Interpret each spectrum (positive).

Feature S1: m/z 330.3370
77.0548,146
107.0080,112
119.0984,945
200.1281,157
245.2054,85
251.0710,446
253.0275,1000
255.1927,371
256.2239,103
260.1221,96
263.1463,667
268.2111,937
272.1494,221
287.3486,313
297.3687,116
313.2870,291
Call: Tentative composition C20H44NO2+. Some main peaks are unassigned, so the spectrum may be mixed. tR 17.8 min.

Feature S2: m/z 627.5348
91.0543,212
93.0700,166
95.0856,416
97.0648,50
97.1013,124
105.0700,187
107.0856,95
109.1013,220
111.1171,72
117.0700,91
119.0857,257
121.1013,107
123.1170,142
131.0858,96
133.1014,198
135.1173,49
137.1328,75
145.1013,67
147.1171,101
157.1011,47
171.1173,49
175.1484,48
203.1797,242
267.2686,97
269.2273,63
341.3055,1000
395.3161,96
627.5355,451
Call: Tentative composition C41H71O4+. tR 17.4 min.
Assigned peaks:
627.5355 C41H71O4+ precursor
395.3161 C24H43O4+
341.3055 C21H41O3+
269.2273 C20H29+
267.2686 C18H35O+
203.1797 C15H23+
175.1484 C13H19+
171.1173 C13H15+
157.1011 C12H13+
147.1171 C11H15+
145.1013 C11H13+
137.1328 C10H17+
135.1173 C10H15+
133.1014 C10H13+
131.0858 C10H11+
123.1170 C9H15+
121.1013 C9H13+
119.0857 C9H11+
117.0700 C9H9+
111.1171 C8H15+
109.1013 C8H13+
107.0856 C8H11+
105.0700 C8H9+
97.1013 C7H13+
97.0648 C6H9O+
95.0856 C7H11+
93.0700 C7H9+
91.0543 C7H7+

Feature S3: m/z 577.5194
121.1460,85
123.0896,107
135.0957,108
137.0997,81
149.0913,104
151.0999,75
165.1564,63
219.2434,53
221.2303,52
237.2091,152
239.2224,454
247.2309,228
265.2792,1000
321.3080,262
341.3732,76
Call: Tentative composition C37H69O4+. A better scan would help confirm this. Some main peaks are unassigned, so the spectrum may be mixed. tR 17.3 min.

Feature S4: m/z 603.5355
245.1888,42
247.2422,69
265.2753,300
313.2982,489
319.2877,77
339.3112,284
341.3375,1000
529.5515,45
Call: The ion is C39H71O4+. A better scan would help confirm this. Some main peaks are unassigned, so the spectrum may be mixed. tR 17.8 min.

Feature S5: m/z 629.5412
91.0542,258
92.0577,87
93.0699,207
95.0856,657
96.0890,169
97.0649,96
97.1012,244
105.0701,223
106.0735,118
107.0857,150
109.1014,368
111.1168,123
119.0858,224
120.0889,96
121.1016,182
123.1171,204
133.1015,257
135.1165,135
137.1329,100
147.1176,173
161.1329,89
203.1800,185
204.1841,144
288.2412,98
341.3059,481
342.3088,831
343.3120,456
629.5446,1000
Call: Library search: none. No confident formula. Small ions: 161.1329 C12H17+, 147.1176 C11H15+, 137.1329 C10H17+, 135.1165 C10H15+, 133.1015 C10H13+, 123.1171 C9H15+, 121.1016 C9H13+, 119.0858 C9H11+, 111.1168 C8H15+, 109.1014 C8H13+, 107.0857 C8H11+, 105.0701 C8H9+, 97.1012 C7H13+, 97.0649 C6H9O+, 95.0856 C7H11+, 93.0699 C7H9+, 91.0542 C7H7+. tR 17.4 min.

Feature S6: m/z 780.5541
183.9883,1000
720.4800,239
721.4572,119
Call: Tentative composition C44H79NO8P+. tR 17.6 min.

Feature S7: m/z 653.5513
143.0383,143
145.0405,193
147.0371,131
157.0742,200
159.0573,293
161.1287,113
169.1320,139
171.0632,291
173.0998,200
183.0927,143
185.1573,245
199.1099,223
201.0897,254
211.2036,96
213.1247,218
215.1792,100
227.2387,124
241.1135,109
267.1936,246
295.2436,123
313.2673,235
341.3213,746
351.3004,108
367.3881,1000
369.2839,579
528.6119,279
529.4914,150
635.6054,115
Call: The ion is C43H73O4+. A better scan would help confirm this. Some main peaks are unassigned, so the spectrum may be mixed. tR 17.5 min.

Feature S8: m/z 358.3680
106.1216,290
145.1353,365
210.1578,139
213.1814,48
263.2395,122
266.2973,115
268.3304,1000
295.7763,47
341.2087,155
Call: Tentative composition C22H48NO2+. tR 17.6 min.

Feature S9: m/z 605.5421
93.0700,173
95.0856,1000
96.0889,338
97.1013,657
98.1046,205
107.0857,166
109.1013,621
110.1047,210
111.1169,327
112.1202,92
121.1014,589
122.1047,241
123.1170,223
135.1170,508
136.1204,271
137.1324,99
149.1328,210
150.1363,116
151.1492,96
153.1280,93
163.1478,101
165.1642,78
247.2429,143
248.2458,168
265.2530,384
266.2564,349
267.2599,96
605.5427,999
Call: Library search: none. No confident formula. Small ions: 165.1642 C12H21+, 163.1478 C12H19+, 153.1280 C10H17O+, 149.1328 C11H17+, 137.1324 C10H17+, 135.1170 C10H15+, 123.1170 C9H15+, 121.1014 C9H13+, 111.1169 C8H15+, 109.1013 C8H13+, 107.0857 C8H11+, 97.1013 C7H13+, 95.0856 C7H11+, 93.0700 C7H9+. tR 17.2 min.

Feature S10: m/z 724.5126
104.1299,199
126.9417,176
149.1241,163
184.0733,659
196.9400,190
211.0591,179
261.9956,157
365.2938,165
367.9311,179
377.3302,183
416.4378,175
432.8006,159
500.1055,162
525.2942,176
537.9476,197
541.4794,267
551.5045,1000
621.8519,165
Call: Tentative composition C37H75NO10P+. A better scan would help confirm this. tR 17.5 min.
Assigned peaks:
551.5045 C35H67O4+
377.3302 C24H43NO2+•
365.2938 C22H39NO3+•
261.9956 C4H9NO10P+
184.0733 C5H15NO4P+

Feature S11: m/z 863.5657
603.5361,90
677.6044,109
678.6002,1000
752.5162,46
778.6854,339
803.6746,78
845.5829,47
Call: Tentative composition C45H84O13P+. Another ion of the same compound would help confirm this. tR 17.2 min.

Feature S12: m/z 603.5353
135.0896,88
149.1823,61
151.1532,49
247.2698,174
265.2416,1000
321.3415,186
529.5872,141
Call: Tentative composition C39H71O4+. Some main peaks are unassigned, so the spectrum may be mixed. tR 17.2 min.

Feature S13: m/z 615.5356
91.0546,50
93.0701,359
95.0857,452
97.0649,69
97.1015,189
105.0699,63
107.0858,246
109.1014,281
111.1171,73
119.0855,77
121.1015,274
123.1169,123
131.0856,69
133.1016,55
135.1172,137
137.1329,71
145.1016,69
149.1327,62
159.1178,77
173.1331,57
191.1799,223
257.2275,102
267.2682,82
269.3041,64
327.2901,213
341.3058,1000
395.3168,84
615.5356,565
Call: Tentative composition C40H71O4+. Likely class: Glycerolipids. tR 17.8 min.
Assigned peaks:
615.5356 C40H71O4+ precursor
395.3168 C24H43O4+
341.3058 C21H41O3+
327.2901 C20H39O3+
267.2682 C18H35O+
257.2275 C19H29+
191.1799 C14H23+
173.1331 C13H17+
159.1178 C12H15+
149.1327 C11H17+
145.1016 C11H13+
137.1329 C10H17+
135.1172 C10H15+
133.1016 C10H13+
131.0856 C10H11+
123.1169 C9H15+
121.1015 C9H13+
119.0855 C9H11+
111.1171 C8H15+
109.1014 C8H13+
107.0858 C8H11+
105.0699 C8H9+
97.1015 C7H13+
97.0649 C6H9O+
95.0857 C7H11+
93.0701 C7H9+
91.0546 C7H7+

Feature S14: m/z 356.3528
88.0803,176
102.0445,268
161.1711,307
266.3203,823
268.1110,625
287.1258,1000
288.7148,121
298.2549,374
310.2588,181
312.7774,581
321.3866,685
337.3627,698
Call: The ion is C22H46NO2+. Some main peaks are unassigned, so the spectrum may be mixed. tR 17.5 min.

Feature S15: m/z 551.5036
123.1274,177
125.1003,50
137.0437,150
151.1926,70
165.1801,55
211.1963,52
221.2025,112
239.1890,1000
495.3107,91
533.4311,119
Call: The ion is C35H67O4+. A better scan would help confirm this. Some main peaks are unassigned, so the spectrum may be mixed. tR 17.6 min.

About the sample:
Species: Homo sapiens
Instrument: LTQ Orbitrap Velos
Treatment: viral protein E plasmid
Strain: HEK293T
Material: cells
Time: 48 h
Study: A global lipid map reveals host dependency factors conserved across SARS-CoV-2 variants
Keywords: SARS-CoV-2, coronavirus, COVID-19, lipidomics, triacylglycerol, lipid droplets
